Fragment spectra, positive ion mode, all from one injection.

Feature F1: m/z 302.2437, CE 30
dominant, > 50 %: 243.170 [C12H23N2O3+ loss of C3H9N]. intermediate, 10–50 %: 302.244 [precursor].
What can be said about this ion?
Tentative composition C15H32N3O3+. (p = 0.64). tR 8.4 min.

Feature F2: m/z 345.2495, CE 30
dominant, > 50 %: 72.081 [C4H10N+]	147.113 [C6H15N2O2+]	345.249 [precursor]. intermediate, 10–50 %: 84.081 [C5H10N+]	129.102 [C6H13N2O+]	130.086 [C6H12NO2+]	171.149 [C9H19N2O+]	175.119 [C6H15N4O2+]	199.144 [C10H19N2O2+]	246.181 [C11H24N3O3+ loss of C5H9NO]. minor, ≤ 10 %: 70.065 [C4H8N+]	86.097 [C5H12N+]	158.092 [C6H12N3O2+]	215.115 [C8H15N4O3+].
Identity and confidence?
[M+H]+ of C16H32N4O4; a weak lead is valylvalyllysine, CC(C)C(N)C(=O)NC(C(=O)NC(CCCCN)C(=O)O)C(C)C or something close to it. (p = 0.66). tR 8.5 min.
Structure candidates for C16H32N4O4 [M+H]+, most likely first: valylvalyllysine, CC(C)C(N)C(=O)NC(C(=O)NC(CCCCN)C(=O)O)C(C)C (66%) | something else (34%)

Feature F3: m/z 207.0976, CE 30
dominant, > 50 %: 60.045 [C2H6NO+]	74.060 [C3H8NO+]	120.066 [C4H10NO3+ loss of C3H5NO2]. intermediate, 10–50 %: 102.055 [C4H8NO2+]	130.050 [C5H8NO3+ loss of C2H7NO2]	189.087 [C7H13N2O4+ loss of H2O]	207.098 [precursor]. minor, ≤ 10 %: 56.050 [C3H6N+]	58.065 [C3H8N+]	84.045 [C4H6NO+]	84.081 [C5H10N+]	106.050 [C3H8NO3+]	116.070 [C5H10NO2+ loss of C2H5NO3].
What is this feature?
Likely Serinylthreonine, CC(O)C(NC(=O)C(N)CO)C(=O)O or a close isomer (C7H14N2O5, [M+H]+). Likely class: Carboxylic acids and derivatives. (p = 0.71). tR 8.6 min.
Structure candidates for C7H14N2O5 [M+H]+, most likely first: Serinylthreonine, CC(O)C(NC(=O)C(N)CO)C(=O)O (71%) | something else (29%)

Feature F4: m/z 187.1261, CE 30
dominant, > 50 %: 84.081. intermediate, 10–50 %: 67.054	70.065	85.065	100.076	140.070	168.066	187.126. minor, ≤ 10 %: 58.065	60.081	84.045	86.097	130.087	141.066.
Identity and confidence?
Reads as multiply charged ion. This ion alone may not settle the call. (p = 0.90). tR 8.7 min.

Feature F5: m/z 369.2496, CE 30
dominant, > 50 %: 369.251 [precursor]. intermediate, 10–50 %: 84.081 [C5H10N+]	241.155 [C12H21N2O3+]. minor, ≤ 10 %: 58.065 [C3H8N+]	70.065 [C4H8N+]	98.097 [C6H12N+]	110.071 [C5H8N3+]	116.107 [C6H14NO+]	128.107 [C7H14NO+]	129.103 [C6H13N2O+]	144.103 [C7H14NO2+]	175.120 [C6H15N4O2+]	258.181 [C12H24N3O3+]	296.200	324.194.
Which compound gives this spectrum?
Tentative composition C18H33N4O4+. (p = 0.81). tR 8.7 min.

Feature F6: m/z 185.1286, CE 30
dominant, > 50 %: 84.081 [C5H10N+]. intermediate, 10–50 %: 58.065 [C3H8N+]	67.054 [C5H7+]	70.065 [C4H8N+]	85.065 [C5H9O+]	98.078	185.129 [precursor]. minor, ≤ 10 %: 85.085	117.980	128.107 [C7H14NO+ loss of C2H3NO]	175.120.
What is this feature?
Ion C9H17N2O2+, likely [M+H]+ of C9H16N2O2; structure open. (p = 0.85). tR 8.7 min.

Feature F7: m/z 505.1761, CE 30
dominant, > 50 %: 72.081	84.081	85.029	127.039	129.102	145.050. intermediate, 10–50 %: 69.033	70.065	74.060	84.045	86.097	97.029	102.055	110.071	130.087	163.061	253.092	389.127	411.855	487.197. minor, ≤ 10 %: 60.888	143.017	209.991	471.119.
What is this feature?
Low-mass fragments fit 163.061 C6H11O5+, 145.050 C6H9O4+, 129.102 C6H13N2O+, 127.039 C6H7O3+, 110.071 C5H8N3+, 102.055 C4H8NO2+, 97.029 C5H5O2+, 86.097 C5H12N+, 85.029 C4H5O2+, 84.045 C4H6NO+, 74.060 C3H8NO+, 72.081 C4H10N+, 70.065 C4H8N+, 69.033 C4H5O+. Often a marker: 163.061 (hexose oxonium), 110.071 (histidine immonium), 86.097 (leucine or isoleucine immonium); isomers are possible. Tentative formulas, best first: C31H25N2O5+ 0.42. tR 9.0 min.

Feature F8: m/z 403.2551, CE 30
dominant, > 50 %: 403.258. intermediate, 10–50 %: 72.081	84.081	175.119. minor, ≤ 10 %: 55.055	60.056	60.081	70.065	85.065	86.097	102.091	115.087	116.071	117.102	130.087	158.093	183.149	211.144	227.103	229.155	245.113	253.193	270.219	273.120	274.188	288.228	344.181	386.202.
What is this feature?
Losses from the precursor: C3H9N to 344.181. Tentative formulas, best first: C18H35N4O6+ 0.67. Top candidate: [M+H]+ of C18H34N4O6. Assuming C18H35N4O6+: main product ions: 344.181 C15H26N3O6+, 288.228 C14H30N3O3+, 273.120 C10H17N4O5+, 270.219 C14H28N3O2+, 245.113 C10H17N2O5+, 229.155 C11H21N2O3+, 227.103 C10H15N2O4+, 211.144 C11H19N2O2+, 183.149 C10H19N2O+, 175.119 C6H15N4O2+, 158.093 C6H12N3O2+, 130.087 C6H12NO2+, 117.102 C5H13N2O+, 116.071 C5H10NO2+, 115.087 C5H11N2O+, 102.091 C5H12NO+, 86.097 C5H12N+, 85.065 C5H9O+, 84.081 C5H10N+, 72.081 C4H10N+, 70.065 C4H8N+, 60.081 C3H10N+, 55.055 C4H7+. tR 9.0 min.

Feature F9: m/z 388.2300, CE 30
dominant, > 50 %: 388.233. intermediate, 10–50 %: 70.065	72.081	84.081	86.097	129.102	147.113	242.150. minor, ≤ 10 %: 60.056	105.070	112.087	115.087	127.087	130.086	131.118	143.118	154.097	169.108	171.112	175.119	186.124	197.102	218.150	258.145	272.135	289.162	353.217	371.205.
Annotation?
Losses from the precursor: NH3 to 371.205. Low-mass fragments fit 169.108 C7H13N4O+, 147.113 C6H15N2O2+, 143.118 C7H15N2O+, 131.118 C6H15N2O+, 130.086 C6H12NO2+, 129.102 C6H13N2O+, 127.087 C6H11N2O+, 115.087 C5H11N2O+, 112.087 C5H10N3+, 105.070 C8H9+, 84.081 C5H10N+, 72.081 C4H10N+, 70.065 C4H8N+. Often a marker: 84.081 (lysine or pipecolate immonium), 70.065 (proline immonium); isomers are possible. tR 9.1 min.

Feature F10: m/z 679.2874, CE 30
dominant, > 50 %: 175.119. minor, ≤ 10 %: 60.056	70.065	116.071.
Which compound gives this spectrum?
Low-mass fragments fit 116.071 C5H10NO2+, 70.065 C4H8N+. tR 9.2 min.

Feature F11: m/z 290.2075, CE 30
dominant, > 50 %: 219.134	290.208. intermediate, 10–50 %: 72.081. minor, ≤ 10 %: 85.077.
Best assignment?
Tentative formulas, best first: C13H28N3O4+ 0.89. Top candidate: [M+H]+ of C13H27N3O4. Assuming C13H28N3O4+: assigned ions: 219.134 C9H19N2O4+, 85.077 C4H9N2+, 72.081 C4H10N+. tR 9.2 min.

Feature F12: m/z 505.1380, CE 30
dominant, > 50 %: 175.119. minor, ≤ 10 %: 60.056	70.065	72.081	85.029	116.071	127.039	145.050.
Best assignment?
Low-mass fragments fit 116.071 C5H10NO2+, 72.081 C4H10N+, 70.065 C4H8N+. tR 9.2 min.

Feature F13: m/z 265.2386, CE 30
dominant, > 50 %: 86.097 [C5H12N+]	265.239 [precursor]. intermediate, 10–50 %: 84.081 [C5H10N+]	112.112 [C7H14N+]	129.139 [C7H17N2+]	191.154 [C12H19N2+ loss of C3H10N2]. minor, ≤ 10 %: 70.065 [C4H8N+]	72.081 [C4H10N+]	87.100	122.097 [C8H12N+]	129.102	130.087	137.107 [C8H13N2+]	175.119	177.139 [C11H17N2+ loss of C4H12N2]	199.180	253.166.
Annotation?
Tentative composition C15H29N4+. A better scan would help confirm this. (p = 0.73). tR 9.2 min.
Structure candidates for C15H28N4 [M+H]+, most likely first: NCCCNCCCCNCCCc1cccnc1 (in silico) (11%) | something else (89%)

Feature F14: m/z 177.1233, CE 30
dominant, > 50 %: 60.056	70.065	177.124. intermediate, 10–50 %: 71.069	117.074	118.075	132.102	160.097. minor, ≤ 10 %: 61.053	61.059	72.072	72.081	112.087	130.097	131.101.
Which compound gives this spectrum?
Losses from the precursor: NH3 to 160.097, CH3NO to 132.102. Low-mass fragments fit 160.097 C7H14NO3+, 132.102 C6H14NO2+, 130.097 C5H12N3O+, 112.087 C5H10N3+, 72.081 C4H10N+, 70.065 C4H8N+. Often a marker: 70.065 (proline immonium); isomers are possible. tR 9.2 min.

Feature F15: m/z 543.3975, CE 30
dominant, > 50 %: 543.398 [precursor]. intermediate, 10–50 %: 70.065 [C4H8N+]	84.081 [C5H10N+]	175.119 [C6H15N4O2+]. minor, ≤ 10 %: 60.056	72.081 [C4H10N+]	86.097 [C5H12N+]	110.071 [C5H8N3+]	115.087 [C5H11N2O+]	116.071 [C5H10NO2+]	129.102 [C6H13N2O+]	129.139 [C7H17N2+]	147.113 [C6H15N2O2+]	155.083	167.155	169.098 [C8H13N2O2+]	173.092 [C7H13N2O3+]	183.149 [C10H19N2O+]	201.087 [C8H13N2O4+]	211.144 [C11H19N2O2+]	228.208 [C12H26N3O+]	244.166 [C11H22N3O3+]	256.202 [C13H26N3O2+]	288.204	387.297 [C19H39N4O4+]	397.203	483.367 [C24H47N6O4+ loss of CH4N2O]	526.365.
What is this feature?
Ion C25H51N8O5+, likely [M+H]+ of C25H50N8O5; structure open. (p = 0.89). tR 9.3 min.

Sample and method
Instrument: Thermo Q Exactive HF hybrid Orbitrap
Run details: run type: pooled QC; chromatography: HILIC; XBridge BEH Amide (100 x 2.1mm,2.5um); material: Feces
Data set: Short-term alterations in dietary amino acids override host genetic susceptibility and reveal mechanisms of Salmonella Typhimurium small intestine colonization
